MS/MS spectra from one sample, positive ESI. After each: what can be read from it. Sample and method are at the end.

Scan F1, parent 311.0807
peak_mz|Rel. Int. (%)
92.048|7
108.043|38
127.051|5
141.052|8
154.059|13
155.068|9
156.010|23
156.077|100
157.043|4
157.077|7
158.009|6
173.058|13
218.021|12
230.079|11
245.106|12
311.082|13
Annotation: [M+H]+ of C12H14N4O4S, probably Sulfadimethoxine, COc1cc(NS(=O)(=O)c2ccc(N)cc2)nc(OC)n1. (p = 0.78). It comes off at 4.7 min.
Chance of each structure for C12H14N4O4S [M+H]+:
- Sulfadimethoxine, COc1cc(NS(=O)(=O)c2ccc(N)cc2)nc(OC)n1, p=0.78
- sulphamoprine, COc1cc(OC)nc(NS(=O)(=O)c2ccc(N)cc2)n1, p=0.09
- Sulfadoxine, COc1ncnc(NS(=O)(=O)c2ccc(N)cc2)c1OC, p=0.05
- none of these, p=0.08
Annotated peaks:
- 92.048 = C6H6N+ (*c1ccc(N)cc1)
- 108.043 = C6H6NO+
- 127.051 = C5H7N2O2+ loss of C7H8N2O2S
- 154.059 = C6H8N3O2+ (*Nc1cc(OC)nc(OC)n1)
- 156.077 = C6H10N3O2+ (*Nc1cc(OC)nc(OC)n1)
- 157.043 = C6H9N2OS+ loss of C6H6N2O3
- 157.077 = C10H9N2+ loss of C2H6N2O4S
- 245.106 = C12H13N4O2+ loss of H2O2S
- 311.082 = C12H15N4O4S+ precursor

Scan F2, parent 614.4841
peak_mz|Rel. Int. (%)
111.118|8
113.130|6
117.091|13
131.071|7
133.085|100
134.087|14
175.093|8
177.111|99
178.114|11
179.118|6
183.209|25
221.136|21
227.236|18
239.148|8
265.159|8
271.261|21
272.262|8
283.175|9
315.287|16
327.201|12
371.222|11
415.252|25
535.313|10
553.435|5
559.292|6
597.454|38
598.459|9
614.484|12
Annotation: Tentatively CCCCCCCCCCCCCOCCOCCOCCOCCOCCOCCOCCOCCOCCO or a related isomer (C31H64O10, [M+NH4]+). (p = 0.50). It comes off at 9.1 min.
Chance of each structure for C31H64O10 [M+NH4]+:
- CCCCCCCCCCCCCOCCOCCOCCOCCOCCOCCOCCOCCOCCO, p=0.37
- CC(C)CCCCCCCCCCOCCOCCOCCOCCOCCOCCOCCOCCOCCO, p=0.06
- CCCCCCCCCCC(C)COCCOCCOCCOCCOCCOCCOCCOCCOCCO, p=0.04
- none of these, p=0.53
Annotated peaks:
- 111.118 = C8H15+
- 117.091 = C6H13O2+
- 131.071 = C6H11O3+
- 133.085 = C6H13O3+
- 183.209 = C13H27+
- 221.136 = C10H21O5+
- 227.236 = C15H31O+
- 239.148 = C10H23O6+
- 265.159 = C19H21O+
- 271.261 = C17H35O2+
- 283.175 = C12H27O7+
- 315.287 = C19H39O3+
- 327.201 = C14H31O8+
- 415.252 = C18H39O10+ loss of C13H29N
- 553.435 = C29H61O9+ loss of C2H7NO
- 597.454 = C31H65O10+ loss of NH3
- 614.484 = C31H68NO10+ precursor

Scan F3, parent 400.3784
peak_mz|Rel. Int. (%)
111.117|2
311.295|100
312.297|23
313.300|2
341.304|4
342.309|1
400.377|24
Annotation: Tentatively 2-hydroxyethyl-dimethyl-(2-octadecanoyloxyethyl)azanium, CCCCCCCCCCCCCCCCCC(=O)OCC[N+](C)(C)CCO or a related isomer (C24H50NO3, [M]+). (p = 0.59). It comes off at 9.1 min.
Chance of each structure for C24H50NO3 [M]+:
- 2-hydroxyethyl-dimethyl-(2-octadecanoyloxyethyl)azanium, CCCCCCCCCCCCCCCCCC(=O)OCC[N+](C)(C)CCO, p=0.59
- none of these, p=0.41
Annotated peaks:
- 311.295 = C20H39O2+ loss of C4H11NO
- 341.304 = C21H41O3+ loss of C3H9N
- 400.377 = C24H50NO3+ precursor

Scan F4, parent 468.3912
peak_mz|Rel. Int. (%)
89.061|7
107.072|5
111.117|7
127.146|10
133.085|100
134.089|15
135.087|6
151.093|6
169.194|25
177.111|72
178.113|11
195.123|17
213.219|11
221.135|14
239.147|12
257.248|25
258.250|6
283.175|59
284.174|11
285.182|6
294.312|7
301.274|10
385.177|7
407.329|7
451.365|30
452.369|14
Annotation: Tentatively Hexaethylene glycol monododecyl ether, CCCCCCCCCCCCOCCOCCOCCOCCOCCOCCO or a related isomer (C24H50O7, [M+NH4]+). Likely class: Organooxygen compounds. (p = 0.53). It comes off at 8.7 min.
Chance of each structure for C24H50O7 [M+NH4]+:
- Hexaethylene glycol monododecyl ether, CCCCCCCCCCCCOCCOCCOCCOCCOCCOCCO, p=0.53
- none of these, p=0.47
Annotated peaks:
- 111.117 = C8H15+
- 169.194 = C12H25+
- 195.123 = C8H19O5+
- 213.219 = C14H29O+
- 239.147 = C10H23O6+
- 257.248 = C16H33O2+
- 283.175 = C12H27O7+ loss of C12H27N
- 451.365 = C24H51O7+ loss of NH3

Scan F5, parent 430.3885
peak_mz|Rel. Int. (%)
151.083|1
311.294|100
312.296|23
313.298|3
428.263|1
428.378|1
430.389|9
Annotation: Tentatively bis(2-hydroxyethyl)-methyl-(2-octadecanoyloxyethyl)azanium, CCCCCCCCCCCCCCCCCC(=O)OCC[N+](C)(CCO)CCO or a related isomer (C25H52NO4, [M]+). (p = 0.62). It comes off at 8.9 min.
Chance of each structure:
- bis(2-hydroxyethyl)-methyl-(2-octadecanoyloxyethyl)azanium, CCCCCCCCCCCCCCCCCC(=O)OCC[N+](C)(CCO)CCO as [M]+, p=0.62
- 2-(2-prop-2-enoxyethoxy)ethyl octadecanoate, C=CCOCCOCCOC(=O)CCCCCCCCCCCCCCCCC as [M+NH4]+, p=0.04
- 2-[2-[2-(methylamino)ethoxy]ethoxy]ethyl octadecanoate, CCCCCCCCCCCCCCCCCC(=O)OCCOCCOCCNC as [M+H]+, p=0.03
- none of these, p=0.31
Annotated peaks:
- 311.294 = C20H39O2+ loss of C5H13NO2
- 430.389 = C25H52NO4+ precursor

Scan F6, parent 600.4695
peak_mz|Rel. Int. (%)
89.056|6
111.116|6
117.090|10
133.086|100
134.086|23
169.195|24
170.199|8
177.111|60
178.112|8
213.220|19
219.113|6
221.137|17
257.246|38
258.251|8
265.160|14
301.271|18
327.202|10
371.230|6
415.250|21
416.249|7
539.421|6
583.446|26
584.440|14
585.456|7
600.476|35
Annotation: Tentatively Polidocanol, CCCCCCCCCCCCOCCOCCOCCOCCOCCOCCOCCOCCOCCO or a related isomer (C30H62O10, [M+NH4]+). Likely class: Organooxygen compounds. (p = 0.58). It comes off at 8.6 min.
Chance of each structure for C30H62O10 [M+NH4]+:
- Polidocanol, CCCCCCCCCCCCOCCOCCOCCOCCOCCOCCOCCOCCOCCO, p=0.58
- none of these, p=0.42
Annotated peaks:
- 111.116 = C8H15+
- 117.090 = C6H13O2+
- 133.086 = C6H13O3+
- 169.195 = C12H25+
- 213.220 = C14H29O+
- 221.137 = C10H21O5+
- 257.246 = C16H33O2+
- 265.160 = C19H21O+
- 301.271 = C18H37O3+
- 327.202 = C14H31O8+
- 371.230 = C16H35O9+
- 415.250 = C18H39O10+ loss of C12H27N
- 416.249 = C17H38NO10+ loss of C13H28
- 539.421 = C28H59O9+ loss of C2H7NO
- 583.446 = C30H63O10+ loss of NH3
- 584.440 = C29H62NO10+ loss of CH4

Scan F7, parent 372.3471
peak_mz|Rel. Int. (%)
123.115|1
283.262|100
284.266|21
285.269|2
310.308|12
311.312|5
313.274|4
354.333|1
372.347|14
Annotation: Ion C22H46NO3+, likely [M+H]+ of C22H45NO3; structure open. (p = 0.82). It comes off at 8.3 min.
Chance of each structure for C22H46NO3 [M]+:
- 2-hexadecanoyloxyethyl-(2-hydroxyethyl)-dimethylazanium, CCCCCCCCCCCCCCCC(=O)OCC[N+](C)(C)CCO, p=0.11
- none of these, p=0.89
Annotated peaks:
- 283.262 = C18H35O2+ loss of C4H11NO
- 310.308 = C20H40NO+ loss of C2H6O2
- 372.347 = C22H46NO3+ precursor

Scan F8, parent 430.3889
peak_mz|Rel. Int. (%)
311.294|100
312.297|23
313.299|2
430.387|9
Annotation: Tentatively bis(2-hydroxyethyl)-methyl-(2-octadecanoyloxyethyl)azanium, CCCCCCCCCCCCCCCCCC(=O)OCC[N+](C)(CCO)CCO or a related isomer (C25H52NO4, [M]+). (p = 0.62). It comes off at 8.9 min.
Chance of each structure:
- bis(2-hydroxyethyl)-methyl-(2-octadecanoyloxyethyl)azanium, CCCCCCCCCCCCCCCCCC(=O)OCC[N+](C)(CCO)CCO as [M]+, p=0.62
- 2-(2-prop-2-enoxyethoxy)ethyl octadecanoate, C=CCOCCOCCOC(=O)CCCCCCCCCCCCCCCCC as [M+NH4]+, p=0.04
- 2-[2-[2-(methylamino)ethoxy]ethoxy]ethyl octadecanoate, CCCCCCCCCCCCCCCCCC(=O)OCCOCCOCCNC as [M+H]+, p=0.03
- none of these, p=0.31
Annotated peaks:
- 311.294 = C20H39O2+ loss of C5H13NO2
- 430.387 = C25H52NO4+ precursor

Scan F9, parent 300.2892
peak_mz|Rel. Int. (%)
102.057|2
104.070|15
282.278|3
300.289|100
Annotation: Ion C18H38NO2+, likely [M+H]+ of C18H37NO2; structure open. (p = 0.74). It comes off at 7.3 min.
Chance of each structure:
- 3-dehydro-sphinganine, CCCCCCCCCCCCCCCC(=O)C(N)CO as [M+H]+, p=0.06
- carboxymethyl-dimethyl-tetradecylazanium, CCCCCCCCCCCCCC[N+](C)(C)CC(=O)O as [M]+, p=0.04
- none of these, p=0.90
Annotated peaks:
- 102.057 = C4H8NO2+ loss of C14H30
- 104.070 = C4H10NO2+ loss of C14H28
- 282.278 = C18H36NO+ loss of H2O
- 300.289 = C18H38NO2+ precursor

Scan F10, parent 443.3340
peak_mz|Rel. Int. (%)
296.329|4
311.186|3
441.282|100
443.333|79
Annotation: The ion is C23H48NaO6+. Another ion of the same compound would help confirm this. It comes off at 8.9 min.

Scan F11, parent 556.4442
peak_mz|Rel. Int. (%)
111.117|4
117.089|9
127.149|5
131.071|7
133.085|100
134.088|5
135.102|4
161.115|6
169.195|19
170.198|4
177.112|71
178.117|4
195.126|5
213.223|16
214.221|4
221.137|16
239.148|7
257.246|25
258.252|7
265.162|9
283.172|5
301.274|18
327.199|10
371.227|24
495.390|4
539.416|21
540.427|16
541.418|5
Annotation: Tentatively Octaethylene glycol monododecyl ether, CCCCCCCCCCCCOCCOCCOCCOCCOCCOCCOCCOCCO or a related isomer (C28H58O9, [M+NH4]+). Likely class: Organooxygen compounds. (p = 0.59). It comes off at 8.6 min.
Chance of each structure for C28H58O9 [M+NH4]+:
- Octaethylene glycol monododecyl ether, CCCCCCCCCCCCOCCOCCOCCOCCOCCOCCOCCOCCO, p=0.59
- none of these, p=0.41
Annotated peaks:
- 111.117 = C8H15+
- 127.149 = C9H19+
- 131.071 = C6H11O3+
- 133.085 = C6H13O3+
- 135.102 = C6H15O3+
- 161.115 = C8H17O3+
- 169.195 = C12H25+
- 213.223 = C14H29O+
- 221.137 = C10H21O5+
- 239.148 = C10H23O6+
- 257.246 = C16H33O2+
- 265.162 = C12H25O6+
- 301.274 = C18H37O3+
- 327.199 = C14H31O8+
- 371.227 = C16H35O9+ loss of C12H27N
- 495.390 = C26H55O8+ loss of C2H7NO
- 539.416 = C28H59O9+ loss of NH3

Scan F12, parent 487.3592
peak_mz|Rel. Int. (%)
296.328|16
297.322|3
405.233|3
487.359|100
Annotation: The ion is C25H52NaO7+. Another ion of the same compound would help confirm this. It comes off at 8.9 min.

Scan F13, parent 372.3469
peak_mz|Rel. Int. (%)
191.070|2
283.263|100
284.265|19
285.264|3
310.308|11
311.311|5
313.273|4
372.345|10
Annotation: Ion C22H46NO3+, likely [M+H]+ of C22H45NO3; structure open. (p = 0.81). It comes off at 8.4 min.
Chance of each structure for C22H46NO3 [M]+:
- 2-hexadecanoyloxyethyl-(2-hydroxyethyl)-dimethylazanium, CCCCCCCCCCCCCCCC(=O)OCC[N+](C)(C)CCO, p=0.11
- none of these, p=0.89
Annotated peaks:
- 283.263 = C18H35O2+ loss of C4H11NO
- 310.308 = C20H40NO+ loss of C2H6O2
- 313.273 = C19H37O3+ loss of C3H9N
- 372.345 = C22H46NO3+ precursor

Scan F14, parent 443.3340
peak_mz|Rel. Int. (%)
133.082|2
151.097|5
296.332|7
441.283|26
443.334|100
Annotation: The ion is C23H48NaO6+. Another ion of the same compound would help confirm this. It comes off at 8.9 min.

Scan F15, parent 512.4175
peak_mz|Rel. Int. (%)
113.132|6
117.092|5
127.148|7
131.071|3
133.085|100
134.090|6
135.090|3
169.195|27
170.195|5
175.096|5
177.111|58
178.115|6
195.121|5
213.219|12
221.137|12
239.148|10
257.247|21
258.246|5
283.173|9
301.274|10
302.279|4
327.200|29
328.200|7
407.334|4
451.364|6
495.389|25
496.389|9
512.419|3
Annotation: Tentatively Dodecylheptaglycol, CCCCCCCCCCCCOCCOCCOCCOCCOCCOCCOCCO or a related isomer (C26H54O8, [M+NH4]+). Likely class: Organooxygen compounds. (p = 0.64). It comes off at 8.7 min.
Chance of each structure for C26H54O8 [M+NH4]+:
- Dodecylheptaglycol, CCCCCCCCCCCCOCCOCCOCCOCCOCCOCCOCCO, p=0.64
- none of these, p=0.36
Annotated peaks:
- 113.132 = C8H17+
- 117.092 = C6H13O2+
- 127.148 = C9H19+
- 133.085 = C6H13O3+
- 169.195 = C12H25+
- 175.096 = C8H15O4+
- 195.121 = C8H19O5+
- 213.219 = C14H29O+
- 221.137 = C10H21O5+
- 239.148 = C10H23O6+
- 257.247 = C16H33O2+
- 283.173 = C12H27O7+
- 327.200 = C14H31O8+ loss of C12H27N
- 328.200 = C13H30NO8+ loss of C13H28
- 451.364 = C24H51O7+ loss of C2H7NO
- 495.389 = C26H55O8+ loss of NH3
- 496.389 = C25H54NO8+ loss of CH4
- 512.419 = C26H58NO8+ precursor

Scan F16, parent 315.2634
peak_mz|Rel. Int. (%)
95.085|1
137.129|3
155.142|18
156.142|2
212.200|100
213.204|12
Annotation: Tentatively 2-[3-(decanoylamino)propyl-dimethylazaniumyl]acetate, CCCCCCCCCC(=O)NCCC[N+](C)(C)CC(=O)[O-] (C17H34N2O3, [M+H]+). (p = 0.54). It comes off at 5.4 min.
Chance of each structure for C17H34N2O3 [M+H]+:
- 2-[3-(decanoylamino)propyl-dimethylazaniumyl]acetate, CCCCCCCCCC(=O)NCCC[N+](C)(C)CC(=O)[O-], p=0.54
- none of these, p=0.46
Annotated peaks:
- 155.142 = C10H19O+ loss of C7H16N2O2
- 212.200 = C13H26NO+ loss of C4H9NO2

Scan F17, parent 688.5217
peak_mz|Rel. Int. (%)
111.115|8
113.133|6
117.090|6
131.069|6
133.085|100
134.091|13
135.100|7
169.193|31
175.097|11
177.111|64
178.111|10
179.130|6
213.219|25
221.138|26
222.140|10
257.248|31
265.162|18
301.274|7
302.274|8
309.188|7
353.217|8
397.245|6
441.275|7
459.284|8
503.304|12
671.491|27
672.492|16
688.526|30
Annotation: Tentatively CCCCCCCCCCCCOCCOCCOCCOCCOCCOCCOCCOCCOCCOCCOCCO or a related isomer (C34H70O12, [M+NH4]+). Likely class: Organooxygen compounds. (p = 0.61). It comes off at 8.6 min.
Chance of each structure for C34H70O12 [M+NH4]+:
- CCCCCCCCCCCCOCCOCCOCCOCCOCCOCCOCCOCCOCCOCCOCCO, p=0.61
- none of these, p=0.39
Annotated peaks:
- 111.115 = C8H15+
- 113.133 = C8H17+
- 117.090 = C6H13O2+
- 131.069 = C6H11O3+
- 133.085 = C6H13O3+
- 135.100 = C6H15O3+
- 169.193 = C12H25+
- 175.097 = C8H15O4+
- 221.138 = C10H21O5+
- 257.248 = C16H33O2+
- 301.274 = C18H37O3+
- 353.217 = C16H33O8+
- 459.284 = C20H43O11+
- 503.304 = C22H47O12+ loss of C12H27N
- 671.491 = C34H71O12+ loss of NH3
- 672.492 = C33H70NO12+ loss of CH4
- 688.526 = C34H74NO12+ precursor

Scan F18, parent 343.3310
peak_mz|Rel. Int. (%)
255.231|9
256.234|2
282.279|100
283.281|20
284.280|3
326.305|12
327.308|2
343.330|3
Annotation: Ion C20H43N2O2+, likely [M+H]+ of C20H42N2O2; structure open. (p = 0.99). It comes off at 7.6 min.
Chance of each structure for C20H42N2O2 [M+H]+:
- N-[2-(2-hydroxyethylamino)ethyl]hexadecanamide, CCCCCCCCCCCCCCCC(=O)NCCNCCO, p=0.30
- CCCCCCCCCCCCCCCC(=O)N(CCN)CCO (in silico), p=0.09
- none of these, p=0.61
Annotated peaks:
- 255.231 = C16H31O2+ loss of C4H12N2
- 282.279 = C18H36NO+ loss of C2H7NO
- 326.305 = C20H40NO2+ loss of NH3
- 343.330 = C20H43N2O2+ precursor

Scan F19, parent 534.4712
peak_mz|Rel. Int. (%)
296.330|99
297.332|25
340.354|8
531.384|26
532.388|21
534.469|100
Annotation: Candidate ion formulas, none certain: C37H60NO+ (score 0.13, explains 47%). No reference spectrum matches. It comes off at 8.8 min.

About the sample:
Source given for the study: Homo sapiens
Instrument: maXis
Sample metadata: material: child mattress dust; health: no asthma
Study: Mattress Dust
Repository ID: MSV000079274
